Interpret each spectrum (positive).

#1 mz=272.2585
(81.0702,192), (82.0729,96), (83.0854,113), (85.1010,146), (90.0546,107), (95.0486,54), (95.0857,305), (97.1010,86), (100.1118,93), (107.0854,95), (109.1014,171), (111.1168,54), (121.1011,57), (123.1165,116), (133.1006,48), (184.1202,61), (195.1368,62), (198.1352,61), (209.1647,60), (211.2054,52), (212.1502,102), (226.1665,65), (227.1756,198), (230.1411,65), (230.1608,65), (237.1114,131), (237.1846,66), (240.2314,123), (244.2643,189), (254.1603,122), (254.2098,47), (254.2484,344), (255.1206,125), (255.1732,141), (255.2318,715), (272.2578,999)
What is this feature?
Tentatively Myristoyl Ethanolamide, CCCCCCCCCCCCCC(=O)NCCO or a related isomer (C16H33NO2, [M+H]+). tR 10.6 min.
Assigned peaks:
  m/z 272.2578 C16H34NO2+ precursor
  m/z 255.2318 C16H31O2+ (loss of NH3)
  m/z 254.2484 C16H32NO+ (loss of H2O)
  m/z 244.2643 C15H34NO+ (loss of CO)
  m/z 240.2314 C15H30NO+ (loss of CH4O)
  m/z 211.2054 C14H27O+ (loss of C2H7NO)
  m/z 133.1006 C10H13+ (loss of C6H21NO2)
  m/z 123.1165 C9H15+ (loss of C7H19NO2)
  m/z 121.1011 C9H13+ (loss of C7H21NO2)
  m/z 111.1168 C8H15+ (loss of C8H19NO2)
  m/z 109.1014 C8H13+ (loss of C8H21NO2)
  m/z 107.0854 C8H11+ (loss of C8H23NO2)
  m/z 100.1118 C6H14N+ (loss of C10H20O2)
  m/z 97.1010 C7H13+ (loss of C9H21NO2)
  m/z 95.0857 C7H11+ (loss of C9H23NO2)
  m/z 95.0486 C6H7O+ (loss of C10H27NO)
  m/z 90.0546 C3H8NO2+ (loss of C13H26)
  m/z 85.1010 C6H13+ (loss of C10H21NO2)
  m/z 83.0854 C6H11+ (loss of C10H23NO2)
  m/z 81.0702 C6H9+ (loss of C10H25NO2)

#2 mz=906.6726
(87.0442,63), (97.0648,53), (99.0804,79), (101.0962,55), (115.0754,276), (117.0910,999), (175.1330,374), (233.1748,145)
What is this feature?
Likely CC(O)COC(C)COC(C)COC(C)COC(C)COC(C)COC(C)COC(C)COC(C)COC(C)COC(C)COC(C)COC(C)COC(C)COC(C)CO (C45H92O16, [M+NH4]+). tR 10.6 min.
Assigned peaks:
  m/z 233.1748 C12H25O4+
  m/z 175.1330 C9H19O3+
  m/z 117.0910 C6H13O2+
  m/z 115.0754 C6H11O2+
  m/z 101.0962 C6H13O+
  m/z 99.0804 C6H11O+
  m/z 97.0648 C6H9O+
  m/z 87.0442 C4H7O2+
Ranked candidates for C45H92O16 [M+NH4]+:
  CC(O)COC(C)COC(C)COC(C)COC(C)COC(C)COC(C)COC(C)COC(C)COC(C)COC(C)COC(C)COC(C)COC(C)COC(C)CO, p=77%
  not listed, p=23%

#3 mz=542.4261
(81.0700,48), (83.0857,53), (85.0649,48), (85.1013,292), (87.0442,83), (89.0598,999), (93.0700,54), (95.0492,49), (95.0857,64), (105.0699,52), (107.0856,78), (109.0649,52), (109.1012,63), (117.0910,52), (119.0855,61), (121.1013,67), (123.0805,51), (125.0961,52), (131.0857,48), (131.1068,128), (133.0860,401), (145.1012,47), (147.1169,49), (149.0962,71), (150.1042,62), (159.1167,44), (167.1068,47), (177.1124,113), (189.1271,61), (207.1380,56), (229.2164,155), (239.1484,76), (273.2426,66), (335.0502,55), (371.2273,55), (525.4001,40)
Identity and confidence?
Tentatively CCCCCCCCCCCOCCOCCOCCOCCOCCOCCOCCOCCO or a related isomer (C27H56O9, [M+NH4]+). Class: Organooxygen compounds. tR 10.6 min.
Assigned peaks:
  m/z 525.4001 C27H57O9+ (loss of NH3)
  m/z 371.2273 C16H35O9+ (loss of C11H25N)
  m/z 273.2426 C16H33O3+
  m/z 239.1484 C10H23O6+
  m/z 229.2164 C14H29O2+
  m/z 207.1380 C13H19O2+
  m/z 189.1271 C13H17O+
  m/z 177.1124 C8H17O4+
  m/z 167.1068 C10H15O2+
  m/z 159.1167 C12H15+
  m/z 149.0962 C10H13O+
  m/z 147.1169 C11H15+
  m/z 145.1012 C11H13+
  m/z 133.0860 C6H13O3+
  m/z 131.1068 C7H15O2+
  m/z 131.0857 C10H11+
  m/z 125.0961 C8H13O+
  m/z 123.0805 C8H11O+
  m/z 121.1013 C9H13+
  m/z 119.0855 C9H11+
  m/z 117.0910 C6H13O2+
  m/z 109.1012 C8H13+
  m/z 109.0649 C7H9O+
  m/z 107.0856 C8H11+
  m/z 105.0699 C8H9+
  m/z 95.0857 C7H11+
  m/z 95.0492 C6H7O+
  m/z 93.0700 C7H9+
  m/z 89.0598 C4H9O2+
  m/z 87.0442 C4H7O2+
  m/z 85.1013 C6H13+
  m/z 85.0649 C5H9O+
  m/z 83.0857 C6H11+
  m/z 81.0700 C6H9+

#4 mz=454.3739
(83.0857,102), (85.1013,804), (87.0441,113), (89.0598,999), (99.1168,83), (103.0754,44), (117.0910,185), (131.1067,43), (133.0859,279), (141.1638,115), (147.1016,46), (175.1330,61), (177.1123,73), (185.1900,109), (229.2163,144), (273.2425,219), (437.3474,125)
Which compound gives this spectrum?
Tentatively CCCCCCCCCCCOCCOCCOCCOCCOCCOCCO or a related isomer (C23H48O7, [M+NH4]+). tR 10.6 min.
Assigned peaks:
  m/z 437.3474 C23H49O7+ (loss of NH3)
  m/z 229.2163 C14H29O2+
  m/z 185.1900 C12H25O+
  m/z 177.1123 C8H17O4+
  m/z 175.1330 C9H19O3+
  m/z 147.1016 C7H15O3+
  m/z 141.1638 C10H21+
  m/z 133.0859 C6H13O3+
  m/z 131.1067 C7H15O2+
  m/z 117.0910 C6H13O2+
  m/z 103.0754 C5H11O2+
  m/z 99.1168 C7H15+
  m/z 89.0598 C4H9O2+
  m/z 87.0441 C4H7O2+
  m/z 85.1013 C6H13+
  m/z 83.0857 C6H11+

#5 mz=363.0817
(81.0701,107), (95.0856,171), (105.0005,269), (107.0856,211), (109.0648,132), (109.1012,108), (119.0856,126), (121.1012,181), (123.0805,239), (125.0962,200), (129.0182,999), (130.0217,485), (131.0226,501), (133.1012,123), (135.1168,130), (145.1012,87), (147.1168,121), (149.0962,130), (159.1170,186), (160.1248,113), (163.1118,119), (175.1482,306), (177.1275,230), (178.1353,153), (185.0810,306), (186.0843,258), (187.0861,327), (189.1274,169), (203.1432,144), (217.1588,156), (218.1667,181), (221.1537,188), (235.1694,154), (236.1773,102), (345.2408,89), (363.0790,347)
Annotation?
Low-mass fragments fit 159.1170 C12H15+, 149.0962 C10H13O+, 147.1168 C11H15+, 145.1012 C11H13+, 135.1168 C10H15+, 133.1012 C10H13+, 129.0182 C5H5O4+, 125.0962 C8H13O+, 123.0805 C8H11O+, 121.1012 C9H13+, 119.0856 C9H11+, 109.1012 C8H13+, 109.0648 C7H9O+, 107.0856 C8H11+, 95.0856 C7H11+, 81.0701 C6H9+. Formula: undetermined. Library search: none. tR 10.6 min.

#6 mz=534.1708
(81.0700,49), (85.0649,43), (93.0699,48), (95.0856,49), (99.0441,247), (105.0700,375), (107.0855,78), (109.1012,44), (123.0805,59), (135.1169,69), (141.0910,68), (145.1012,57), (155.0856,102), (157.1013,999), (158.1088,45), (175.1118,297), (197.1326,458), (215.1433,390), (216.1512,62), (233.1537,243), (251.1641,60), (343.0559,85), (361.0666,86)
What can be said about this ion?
Low-mass fragments fit 157.1013 C12H13+, 155.0856 C12H11+, 145.1012 C11H13+, 141.0910 C8H13O2+, 135.1169 C10H15+, 123.0805 C8H11O+, 107.0855 C8H11+, 105.0700 C8H9+, 99.0441 C5H7O2+. Tentative formulas, best first: C36H24NO4+ (93% of fragment height). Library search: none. tR 10.6 min.

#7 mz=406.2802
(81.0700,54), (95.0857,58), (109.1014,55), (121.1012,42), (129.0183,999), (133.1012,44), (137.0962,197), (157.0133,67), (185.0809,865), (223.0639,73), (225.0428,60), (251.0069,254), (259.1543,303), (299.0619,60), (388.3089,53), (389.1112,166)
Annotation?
Tentatively CCCCCCOC(=O)C(O)(CC(=O)OCCCC)CC(=O)OCCCC or a related isomer (C20H36O7, [M+NH4]+). tR 10.6 min.
Assigned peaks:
  m/z 259.1543 C13H23O5+ (loss of C7H17NO2)
  m/z 185.0809 C9H13O4+
  m/z 157.0133 C6H5O5+
  m/z 137.0962 C9H13O+
  m/z 133.1012 C10H13+
  m/z 129.0183 C5H5O4+
  m/z 121.1012 C9H13+
  m/z 109.1014 C8H13+
  m/z 95.0857 C7H11+
  m/z 81.0700 C6H9+
Ranked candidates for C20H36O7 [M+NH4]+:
  CCCCCCOC(=O)C(O)(CC(=O)OCCCC)CC(=O)OCCCC, p=25%
  CCCCCCOC(=O)CC(O)(CC(=O)OCCCC)C(=O)OCCCC (in silico), p=10%
  not listed, p=65%

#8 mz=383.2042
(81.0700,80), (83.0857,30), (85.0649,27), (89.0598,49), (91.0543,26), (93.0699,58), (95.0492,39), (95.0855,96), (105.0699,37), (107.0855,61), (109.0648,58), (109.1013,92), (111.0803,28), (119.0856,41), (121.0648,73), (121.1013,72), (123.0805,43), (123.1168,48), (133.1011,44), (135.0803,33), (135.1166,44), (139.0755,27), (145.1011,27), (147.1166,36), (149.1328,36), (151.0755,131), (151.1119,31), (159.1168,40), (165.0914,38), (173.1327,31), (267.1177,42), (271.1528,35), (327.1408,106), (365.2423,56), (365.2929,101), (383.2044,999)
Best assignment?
Tentatively Tributyl citrate, CCCCOC(=O)CC(O)(CC(=O)OCCCC)C(=O)OCCCC or a related isomer (C18H32O7, [M+Na]+). This scan alone may not settle the call. tR 10.6 min.
Assigned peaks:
  m/z 383.2044 C18H32NaO7+ precursor
  m/z 327.1408 C14H24NaO7+ (loss of C4H8)
  m/z 173.1327 C13H17+
  m/z 165.0914 C10H13O2+
  m/z 159.1168 C12H15+
  m/z 151.1119 C10H15O+
  m/z 151.0755 C9H11O2+
  m/z 149.1328 C11H17+
  m/z 147.1166 C11H15+
  m/z 145.1011 C11H13+
  m/z 139.0755 C8H11O2+
  m/z 135.1166 C10H15+
  m/z 135.0803 C9H11O+
  m/z 133.1011 C10H13+
  m/z 123.1168 C9H15+
  m/z 123.0805 C8H11O+
  m/z 121.1013 C9H13+
  m/z 121.0648 C8H9O+
  m/z 119.0856 C9H11+
  m/z 111.0803 C7H11O+
  m/z 109.1013 C8H13+
  m/z 109.0648 C7H9O+
  m/z 107.0855 C8H11+
  m/z 105.0699 C8H9+
  m/z 95.0855 C7H11+
  m/z 95.0492 C6H7O+
  m/z 93.0699 C7H9+
  m/z 91.0543 C7H7+
  m/z 89.0598 C4H9O2+
  m/z 85.0649 C5H9O+
  m/z 83.0857 C6H11+
  m/z 81.0700 C6H9+
Ranked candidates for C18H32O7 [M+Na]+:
  Tributyl citrate, CCCCOC(=O)CC(O)(CC(=O)OCCCC)C(=O)OCCCC, p=10%
  not listed, p=90%

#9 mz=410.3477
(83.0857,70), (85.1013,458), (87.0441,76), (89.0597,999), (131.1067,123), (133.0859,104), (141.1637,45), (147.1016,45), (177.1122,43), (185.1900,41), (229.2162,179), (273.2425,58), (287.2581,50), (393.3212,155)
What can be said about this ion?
Tentatively 2-[2-[2-[2-(2-undecoxyethoxy)ethoxy]ethoxy]ethoxy]ethanol, CCCCCCCCCCCOCCOCCOCCOCCOCCO or a related isomer (C21H44O6, [M+NH4]+). Class: Organooxygen compounds. tR 10.6 min.
Assigned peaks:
  m/z 393.3212 C21H45O6+ (loss of NH3)
  m/z 185.1900 C12H25O+
  m/z 147.1016 C7H15O3+
  m/z 141.1637 C10H21+
  m/z 131.1067 C7H15O2+
  m/z 87.0441 C4H7O2+
  m/z 85.1013 C6H13+
  m/z 83.0857 C6H11+

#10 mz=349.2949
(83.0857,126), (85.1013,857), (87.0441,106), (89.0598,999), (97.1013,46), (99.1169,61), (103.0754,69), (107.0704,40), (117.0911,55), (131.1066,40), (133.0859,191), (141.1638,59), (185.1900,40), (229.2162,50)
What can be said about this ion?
Ion C19H41O5+, likely [M+H]+ of C19H40O5; structure open. Class: Organooxygen compounds. tR 10.7 min.
Assigned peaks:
  m/z 229.2162 C14H29O2+ (loss of C5H12O3)
  m/z 185.1900 C12H25O+ (loss of C7H16O4)
  m/z 141.1638 C10H21+
  m/z 131.1066 C7H15O2+
  m/z 117.0911 C6H13O2+
  m/z 107.0704 C4H11O3+
  m/z 103.0754 C5H11O2+
  m/z 99.1169 C7H15+
  m/z 97.1013 C7H13+
  m/z 87.0441 C4H7O2+
  m/z 85.1013 C6H13+
  m/z 83.0857 C6H11+
Ranked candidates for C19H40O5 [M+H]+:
  CCCCCCCCCCOCCOCCOCCOCC(C)O (in silico), p=8%
  CCCCCCCCCCOCC(C)OCCOCCOCCO (in silico), p=3%
  CCCCCCCCCCOCCOCCOCCOCCCO (in silico), p=3%
  not listed, p=86%

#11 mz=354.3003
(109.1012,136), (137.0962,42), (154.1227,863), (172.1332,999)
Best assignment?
Tentatively 2-[1-[(dodecanoylamino)methyl]cyclohexyl]acetic acid, CCCCCCCCCCCC(=O)NCC1(CC(=O)O)CCCCC1 or a related isomer (C21H39NO3, [M+H]+). tR 10.7 min.
Assigned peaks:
  m/z 172.1332 C9H18NO2+ (loss of C12H22O)
  m/z 154.1227 C9H16NO+
  m/z 137.0962 C9H13O+
  m/z 109.1012 C8H13+
Ranked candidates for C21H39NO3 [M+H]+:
  2-[1-[(dodecanoylamino)methyl]cyclohexyl]acetic acid, CCCCCCCCCCCC(=O)NCC1(CC(=O)O)CCCCC1, p=50%
  not listed, p=50%

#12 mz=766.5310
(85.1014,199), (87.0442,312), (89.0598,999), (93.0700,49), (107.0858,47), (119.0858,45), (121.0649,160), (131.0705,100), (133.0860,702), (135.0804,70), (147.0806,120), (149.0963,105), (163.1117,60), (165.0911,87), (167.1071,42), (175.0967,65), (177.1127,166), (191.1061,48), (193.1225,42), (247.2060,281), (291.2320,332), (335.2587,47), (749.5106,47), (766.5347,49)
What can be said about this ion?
Tentatively CCCCCCCCCc1ccc(OCCOCCOCCOCCOCCOCCOCCOCCOCCOCCOCCOCCO)cc1 or a related isomer (C39H72O13, [M+NH4]+). tR 10.7 min.
Assigned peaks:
  m/z 766.5347 C39H76NO13+ precursor
  m/z 335.2587 C21H35O3+
  m/z 291.2320 C19H31O2+
  m/z 247.2060 C17H27O+
  m/z 193.1225 C12H17O2+
  m/z 191.1061 C12H15O2+
  m/z 177.1127 C8H17O4+
  m/z 175.0967 C8H15O4+
  m/z 167.1071 C10H15O2+
  m/z 165.0911 C10H13O2+
  m/z 163.1117 C11H15O+
  m/z 149.0963 C10H13O+
  m/z 147.0806 C10H11O+
  m/z 135.0804 C9H11O+
  m/z 133.0860 C6H13O3+
  m/z 131.0705 C6H11O3+
  m/z 121.0649 C8H9O+
  m/z 119.0858 C9H11+
  m/z 107.0858 C8H11+
  m/z 93.0700 C7H9+
  m/z 89.0598 C4H9O2+
  m/z 87.0442 C4H7O2+
  m/z 85.1014 C6H13+
Ranked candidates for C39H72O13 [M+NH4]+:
  CCCCCCCCCc1ccc(OCCOCCOCCOCCOCCOCCOCCOCCOCCOCCOCCOCCO)cc1, p=33%
  CCCCCCC(C)(C)c1ccc(OCCOCCOCCOCCOCCOCCOCCOCCOCCOCCOCCOCCO)cc1, p=4%
  not listed, p=63%

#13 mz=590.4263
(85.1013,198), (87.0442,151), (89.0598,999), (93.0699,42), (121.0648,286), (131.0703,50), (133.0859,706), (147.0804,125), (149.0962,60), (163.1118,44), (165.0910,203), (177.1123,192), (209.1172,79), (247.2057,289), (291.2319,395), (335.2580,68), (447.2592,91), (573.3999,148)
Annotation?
Tentatively CCCCCCCCCc1ccc(OCCOCCOCCOCCOCCOCCOCCOCCO)cc1 or a related isomer (C31H56O9, [M+NH4]+). tR 10.7 min.
Assigned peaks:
  m/z 573.3999 C31H57O9+ (loss of NH3)
  m/z 447.2592 C22H39O9+ (loss of C9H21N)
  m/z 291.2319 C19H31O2+
  m/z 247.2057 C17H27O+
  m/z 209.1172 C12H17O3+
  m/z 165.0910 C10H13O2+
  m/z 163.1118 C11H15O+
  m/z 149.0962 C10H13O+
  m/z 147.0804 C10H11O+
  m/z 131.0703 C6H11O3+
  m/z 121.0648 C8H9O+
  m/z 93.0699 C7H9+
  m/z 87.0442 C4H7O2+
  m/z 85.1013 C6H13+
Ranked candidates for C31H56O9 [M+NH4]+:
  CCCCCCCCCc1ccc(OCCOCCOCCOCCOCCOCCOCCOCCO)cc1, p=30%
  CCCCCCC(C)(C)c1ccc(OCCOCCOCCOCCOCCOCCOCCOCCO)cc1, p=20%
  not listed, p=50%

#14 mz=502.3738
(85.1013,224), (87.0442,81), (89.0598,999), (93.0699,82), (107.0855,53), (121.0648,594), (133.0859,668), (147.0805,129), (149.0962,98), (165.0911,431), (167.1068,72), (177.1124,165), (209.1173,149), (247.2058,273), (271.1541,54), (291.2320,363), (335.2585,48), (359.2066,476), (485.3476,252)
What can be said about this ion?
Tentatively CCCCCCCCCc1ccc(OCCOCCOCCOCCOCCOCCO)cc1 or a related isomer (C27H48O7, [M+NH4]+). Class: Benzene and substituted derivatives. tR 10.8 min.
Assigned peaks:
  m/z 485.3476 C27H49O7+ (loss of NH3)
  m/z 359.2066 C18H31O7+ (loss of C9H21N)
  m/z 271.1541 C14H23O5+
  m/z 247.2058 C17H27O+
  m/z 209.1173 C12H17O3+
  m/z 167.1068 C10H15O2+
  m/z 165.0911 C10H13O2+
  m/z 149.0962 C10H13O+
  m/z 147.0805 C10H11O+
  m/z 121.0648 C8H9O+
  m/z 107.0855 C8H11+
  m/z 93.0699 C7H9+
  m/z 87.0442 C4H7O2+
  m/z 85.1013 C6H13+
Ranked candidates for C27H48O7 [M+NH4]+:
  CCCCCCC(C)(C)c1ccc(OCCOCCOCCOCCOCCOCCO)cc1, p=21%
  CCCCCCCCCc1ccc(OCCOCCOCCOCCOCCOCCO)cc1, p=14%
  not listed, p=65%

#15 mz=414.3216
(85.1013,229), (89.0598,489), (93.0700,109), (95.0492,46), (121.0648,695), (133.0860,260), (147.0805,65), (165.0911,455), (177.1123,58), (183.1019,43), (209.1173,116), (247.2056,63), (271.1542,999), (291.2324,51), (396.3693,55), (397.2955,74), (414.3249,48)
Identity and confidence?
Ion C23H44NO5+, likely [M+NH4]+ of C23H40O5; structure open. tR 10.8 min.
Assigned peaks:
  m/z 414.3249 C23H44NO5+ precursor
  m/z 397.2955 C23H41O5+ (loss of NH3)
  m/z 271.1542 C14H23O5+ (loss of C9H21N)
  m/z 209.1173 C12H17O3+
  m/z 183.1019 C10H15O3+
  m/z 165.0911 C10H13O2+
  m/z 147.0805 C10H11O+
  m/z 121.0648 C8H9O+
  m/z 95.0492 C6H7O+
  m/z 93.0700 C7H9+
  m/z 85.1013 C6H13+
Ranked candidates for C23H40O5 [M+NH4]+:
  CCCCCCC(C)(C)c1ccc(OCCOCCOCCOCCO)cc1, p=30%
  not listed, p=70%

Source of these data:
Source given for the study: environmental samples
Instrument: Q Exactive
Study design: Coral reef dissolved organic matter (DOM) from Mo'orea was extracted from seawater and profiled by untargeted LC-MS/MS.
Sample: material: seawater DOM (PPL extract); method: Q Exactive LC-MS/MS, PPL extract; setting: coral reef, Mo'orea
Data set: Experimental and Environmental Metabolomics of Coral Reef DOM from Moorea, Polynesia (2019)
